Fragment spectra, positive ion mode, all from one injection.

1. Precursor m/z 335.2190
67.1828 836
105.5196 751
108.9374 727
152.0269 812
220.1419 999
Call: The ion is C20H31O4+. A better scan would help confirm this. Much of the strong signal is not assigned to this ion.

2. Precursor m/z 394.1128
71.1052 30
142.1264 36
143.9254 43
216.8843 136
216.9066 48
273.0392 999 C14H9O6+
304.2494 41
327.0498 880 C17H11O7+ loss of CH9NO2
369.9967 34
Call: Likely COCc1c(O)c(C(=O)O)c(C)c2c1OC(=O)c1c(C)cc(O)c(O)c1O2 or a close isomer (C18H16O9, [M+NH4]+).
Ranked candidates for C18H16O9 [M+NH4]+: COCc1c(O)c(C(=O)O)c(C)c2c1OC(=O)c1c(C)cc(O)c(O)c1O2, p=0.11; something else, p=0.89

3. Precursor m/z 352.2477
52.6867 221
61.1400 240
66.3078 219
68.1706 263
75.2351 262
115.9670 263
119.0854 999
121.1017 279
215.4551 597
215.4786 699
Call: Best ion formula, uncertain: C20H34NO4+. Much of the strong signal is not assigned to this ion.
